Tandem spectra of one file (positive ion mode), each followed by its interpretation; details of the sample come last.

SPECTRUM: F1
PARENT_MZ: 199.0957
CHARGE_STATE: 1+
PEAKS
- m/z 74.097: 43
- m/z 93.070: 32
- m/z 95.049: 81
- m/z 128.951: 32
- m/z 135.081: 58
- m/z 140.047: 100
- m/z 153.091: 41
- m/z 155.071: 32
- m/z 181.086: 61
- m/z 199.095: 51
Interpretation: Precursor loses H2O to 181.086, CH2O2 to 153.091. Fragments with one fitting formula: 155.071 C8H11O3+, 95.049 C6H7O+, 93.070 C7H9+. RT = 1.1 min

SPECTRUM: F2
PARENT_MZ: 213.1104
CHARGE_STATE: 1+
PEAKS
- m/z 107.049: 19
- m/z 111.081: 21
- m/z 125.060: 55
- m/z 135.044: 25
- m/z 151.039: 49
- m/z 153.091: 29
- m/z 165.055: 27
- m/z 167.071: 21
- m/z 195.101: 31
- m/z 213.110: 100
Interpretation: Ion formula probably C9H18NaO4+. This spectrum alone may not be enough to confirm it. RT = 1.1 min

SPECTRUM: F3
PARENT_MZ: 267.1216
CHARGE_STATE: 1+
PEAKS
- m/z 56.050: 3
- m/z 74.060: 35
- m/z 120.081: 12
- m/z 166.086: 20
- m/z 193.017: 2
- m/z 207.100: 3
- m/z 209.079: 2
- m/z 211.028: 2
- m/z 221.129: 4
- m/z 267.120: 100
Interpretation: Fragments with one fitting formula: 120.081 C8H10N+, 74.060 C3H8NO+, 56.050 C3H6N+. RT = 1.0 min

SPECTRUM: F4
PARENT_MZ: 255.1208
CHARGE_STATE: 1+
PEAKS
- m/z 89.060: 17 (C4H9O2+ (loss of C7H11NaO3))
- m/z 105.070: 13 (C8H9+ (loss of C3H11NaO5))
- m/z 133.086: 10 (C6H13O3+ (loss of C5H7NaO2))
- m/z 209.139: 12
- m/z 232.929: 12
- m/z 236.128: 26
- m/z 237.110: 12 (C11H18NaO4+ (loss of H2O))
- m/z 237.132: 8
- m/z 250.938: 9
- m/z 255.121: 100 (C11H20NaO5+ precursor)
Interpretation: Ion formula probably C11H20NaO5+. RT = 1.1 min

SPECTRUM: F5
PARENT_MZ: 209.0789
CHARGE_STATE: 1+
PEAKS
- m/z 59.050: 36 (C3H7O+ (loss of C6H7NaO3))
- m/z 84.960: 26
- m/z 89.060: 100 (C4H9O2+ (loss of C5H5NaO2))
- m/z 105.070: 20 (C8H9+ (loss of CH5NaO4))
- m/z 133.086: 18 (C6H13O3+ (loss of C3HNaO))
- m/z 151.097: 18
- m/z 155.107: 23
- m/z 187.028: 18
- m/z 205.039: 20
- m/z 209.079: 68 (C9H14NaO4+ precursor)
Interpretation: Ion C9H14NaO4+, likely [M+Na]+ of C9H14O4; structure open. Another ion of the same compound would help confirm this. RT = 1.0 min

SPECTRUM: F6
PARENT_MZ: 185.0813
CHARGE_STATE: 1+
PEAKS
- m/z 84.960: 95
- m/z 85.065: 36 (C5H9O+ (loss of C4H4O3))
- m/z 102.970: 24
- m/z 107.086: 22 (C8H11+ (loss of CH2O4))
- m/z 109.065: 32 (C7H9O+ (loss of C2H4O3))
- m/z 111.081: 30 (C7H11O+ (loss of C2H2O3))
- m/z 121.065: 28 (C8H9O+ (loss of CH2O2 + H2O))
- m/z 125.060: 100 (C7H9O2+ (loss of C2H4O2))
- m/z 139.076: 27 (C8H11O2+ (loss of CH2O2))
- m/z 167.107: 22
Interpretation: Ion C9H13O4+, likely [M+H]+ of C9H12O4; structure open. RT = 1.1 min

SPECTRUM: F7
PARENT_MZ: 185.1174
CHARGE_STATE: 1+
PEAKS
- m/z 84.960: 100
- m/z 85.065: 41 (C5H9O+ (loss of C5H8O2))
- m/z 107.086: 23 (C8H11+ (loss of C2H6O3))
- m/z 109.065: 37 (C7H9O+ (loss of C3H8O2))
- m/z 111.081: 30 (C7H11O+ (loss of C3H6O2))
- m/z 121.065: 28 (C8H9O+ (loss of C2H8O2))
- m/z 125.060: 87 (C7H9O2+ (loss of C3H8O))
- m/z 139.076: 27 (C8H11O2+ (loss of C2H6O))
- m/z 143.997: 21
- m/z 167.107: 26 (C10H15O2+ (loss of H2O))
Interpretation: Ion C10H17O3+, likely [M+H]+ of C10H16O3; structure open. RT = 1.1 min

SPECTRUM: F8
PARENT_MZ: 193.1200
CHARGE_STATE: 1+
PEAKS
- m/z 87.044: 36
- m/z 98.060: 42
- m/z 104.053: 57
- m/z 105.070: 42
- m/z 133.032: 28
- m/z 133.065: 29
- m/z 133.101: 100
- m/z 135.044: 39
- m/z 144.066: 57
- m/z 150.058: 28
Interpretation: Fragments with one fitting formula: 87.044 C4H7O2+. RT = 1.1 min

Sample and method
Source: Homo sapiens
Acquired on: Q Exactive
Material: vagina
Extract: ethanol-water (9:1)
Method: C18 positive ESI, Q Exactive
Clinical group: healthy
Project: Amerindians UrbanizationGradient
Keywords: feces, urine, skin, urban
Repository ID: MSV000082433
